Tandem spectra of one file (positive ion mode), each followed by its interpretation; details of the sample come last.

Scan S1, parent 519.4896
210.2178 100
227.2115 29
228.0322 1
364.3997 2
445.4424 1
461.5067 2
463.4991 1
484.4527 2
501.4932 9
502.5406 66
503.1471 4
Composition C33H63N2O2+; not identified further. A better scan would help confirm this. Some main peaks are unassigned, so the spectrum may be mixed. RT = 33.7 min

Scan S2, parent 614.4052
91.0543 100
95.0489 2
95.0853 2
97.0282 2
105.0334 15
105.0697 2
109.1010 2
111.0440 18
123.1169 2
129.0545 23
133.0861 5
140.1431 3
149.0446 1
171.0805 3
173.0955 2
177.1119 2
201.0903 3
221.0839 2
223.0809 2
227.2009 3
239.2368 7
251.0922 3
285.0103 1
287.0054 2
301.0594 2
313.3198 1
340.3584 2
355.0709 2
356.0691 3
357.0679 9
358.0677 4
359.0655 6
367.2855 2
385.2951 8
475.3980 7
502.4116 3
Likely formula C36H52O7 ([M+NH4]+, ion C36H56NO7+). Estimated probability 0.85. RT = 35.3 min.
Peaks: 385.2951 C22H41O5+ | 239.2368 C16H31O+ | 129.0545 C6H9O3+ | 111.0440 C6H7O2+ | 105.0334 C7H5O+ | 91.0543 C7H7+
Chance of each structure for C36H52O7 [M+NH4]+: CCCCCCCCCCCCCCCC(=O)OCC(O)C1OC(c2ccccc2)OC2COC(c3ccccc3)OC21 (18%) | CC(C)CCCCCCCCCCCCC(=O)OCC(O)C1OC(c2ccccc2)OC2COC(c3ccccc3)OC21 (10%) | other (72%)

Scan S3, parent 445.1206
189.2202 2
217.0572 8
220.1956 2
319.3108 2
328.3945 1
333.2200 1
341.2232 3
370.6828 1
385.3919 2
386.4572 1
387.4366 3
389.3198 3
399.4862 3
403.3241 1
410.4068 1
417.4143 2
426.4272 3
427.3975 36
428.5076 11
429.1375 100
Ion formula probably C22H27ClNaO4S+. Another ion of the same compound would help confirm this. Some main peaks are unassigned, so the spectrum may be mixed. RT = 36.2 min

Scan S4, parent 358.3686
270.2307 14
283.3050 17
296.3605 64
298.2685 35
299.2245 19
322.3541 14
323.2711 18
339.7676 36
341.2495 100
Ion formula probably C22H48NO2+. RT = 36.8 min

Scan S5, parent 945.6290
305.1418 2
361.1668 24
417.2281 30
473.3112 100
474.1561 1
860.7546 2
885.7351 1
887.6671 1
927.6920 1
Ion formula probably C58H91O6P2+. Another ion of the same compound would help confirm this. Estimated probability 0.59. RT = 37.2 min

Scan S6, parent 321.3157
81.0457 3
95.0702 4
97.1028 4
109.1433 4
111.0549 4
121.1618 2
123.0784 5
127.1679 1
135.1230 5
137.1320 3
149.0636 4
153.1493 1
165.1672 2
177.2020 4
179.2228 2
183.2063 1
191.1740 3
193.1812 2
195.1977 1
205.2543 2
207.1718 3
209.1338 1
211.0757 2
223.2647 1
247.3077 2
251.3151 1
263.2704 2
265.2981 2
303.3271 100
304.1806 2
Composition C22H41O+; not identified further. A better scan would help confirm this. Some main peaks are unassigned, so the spectrum may be mixed. RT = 39.6 min

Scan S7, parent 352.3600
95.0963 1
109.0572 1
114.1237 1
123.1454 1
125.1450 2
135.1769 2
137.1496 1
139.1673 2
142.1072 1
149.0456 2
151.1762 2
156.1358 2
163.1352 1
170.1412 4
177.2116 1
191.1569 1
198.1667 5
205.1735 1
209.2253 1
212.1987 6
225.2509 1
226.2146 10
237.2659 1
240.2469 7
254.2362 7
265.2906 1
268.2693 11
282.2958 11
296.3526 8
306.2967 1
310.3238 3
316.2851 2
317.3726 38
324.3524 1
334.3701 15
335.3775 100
Composition C23H46NO+; not identified further. A better scan would help confirm this. Some main peaks are unassigned, so the spectrum may be mixed. RT = 42.1 min

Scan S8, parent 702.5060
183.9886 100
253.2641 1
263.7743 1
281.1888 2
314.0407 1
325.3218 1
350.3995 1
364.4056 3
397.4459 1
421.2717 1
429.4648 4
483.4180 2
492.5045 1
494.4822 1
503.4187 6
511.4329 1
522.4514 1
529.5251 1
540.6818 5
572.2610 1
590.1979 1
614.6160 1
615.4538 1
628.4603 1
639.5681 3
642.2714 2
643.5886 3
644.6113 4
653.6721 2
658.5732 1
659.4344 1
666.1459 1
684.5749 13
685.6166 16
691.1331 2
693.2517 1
Tentative formulas, best first: C38H73NO8P+ (score 0.26, explains 45%). RT = 42.8 min

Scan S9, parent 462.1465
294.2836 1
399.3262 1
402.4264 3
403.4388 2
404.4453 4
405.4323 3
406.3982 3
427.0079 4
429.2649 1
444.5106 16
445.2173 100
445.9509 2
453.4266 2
Ion formula probably C22H30ClNNaO4S+. A better scan would help confirm this. Some main peaks are unassigned, so the spectrum may be mixed. RT = 42.9 min

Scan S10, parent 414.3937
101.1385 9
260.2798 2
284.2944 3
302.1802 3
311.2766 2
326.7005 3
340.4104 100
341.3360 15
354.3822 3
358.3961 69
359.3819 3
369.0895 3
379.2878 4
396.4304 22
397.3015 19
Ion formula probably C25H52NO3+. A better scan would help confirm this. RT = 43.1 min

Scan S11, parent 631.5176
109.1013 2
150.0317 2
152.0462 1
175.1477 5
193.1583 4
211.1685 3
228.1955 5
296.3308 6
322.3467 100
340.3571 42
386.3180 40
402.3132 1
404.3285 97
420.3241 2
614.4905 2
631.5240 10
Tentative formulas, best first: C37H67N4O4+ (score 0.25, explains 100%); C42H67N2O2+ (score 0.19, explains 95%). RT = 44.0 min

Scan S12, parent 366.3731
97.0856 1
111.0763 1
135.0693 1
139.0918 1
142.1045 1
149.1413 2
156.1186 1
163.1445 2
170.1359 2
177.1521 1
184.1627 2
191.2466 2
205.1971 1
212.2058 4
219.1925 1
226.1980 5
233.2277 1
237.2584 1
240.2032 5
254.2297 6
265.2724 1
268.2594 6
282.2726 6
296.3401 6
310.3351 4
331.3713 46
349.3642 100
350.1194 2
Composition C24H48NO+; not identified further. A better scan would help confirm this. Some main peaks are unassigned, so the spectrum may be mixed. RT = 46.5 min

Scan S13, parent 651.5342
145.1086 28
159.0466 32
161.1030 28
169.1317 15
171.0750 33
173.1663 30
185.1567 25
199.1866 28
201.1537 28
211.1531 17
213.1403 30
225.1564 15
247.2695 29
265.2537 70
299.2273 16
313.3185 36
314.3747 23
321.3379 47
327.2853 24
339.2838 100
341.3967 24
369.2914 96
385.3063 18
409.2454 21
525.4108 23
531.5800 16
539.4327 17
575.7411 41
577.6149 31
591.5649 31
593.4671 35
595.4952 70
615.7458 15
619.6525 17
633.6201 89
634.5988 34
Ion formula probably C43H71O4+. A better scan would help confirm this. RT = 46.5 min

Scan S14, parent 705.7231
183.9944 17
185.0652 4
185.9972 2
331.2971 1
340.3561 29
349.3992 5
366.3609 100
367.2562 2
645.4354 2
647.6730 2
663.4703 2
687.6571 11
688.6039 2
Ion formula probably C46H93N2O2+. Estimated probability 0.70. RT = 46.7 min.
Peaks: 340.3561 C22H46NO+

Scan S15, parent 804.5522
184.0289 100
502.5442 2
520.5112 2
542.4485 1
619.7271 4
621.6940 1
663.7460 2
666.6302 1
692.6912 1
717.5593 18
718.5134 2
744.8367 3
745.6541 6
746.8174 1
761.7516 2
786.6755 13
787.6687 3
Ion formula probably C46H79NO8P+. Estimated probability 0.60. RT = 47.4 min.
Peaks: 717.5593 C44H78O5P+ | 184.0289 C8H9O3P+•

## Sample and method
Organism or sample type: Homo sapiens
Acquired on: LTQ Orbitrap Velos
Material: primary lung fibroblasts
Time: 36 h
Method: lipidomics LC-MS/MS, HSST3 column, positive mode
Treatment: mock infection (control)
Dataset: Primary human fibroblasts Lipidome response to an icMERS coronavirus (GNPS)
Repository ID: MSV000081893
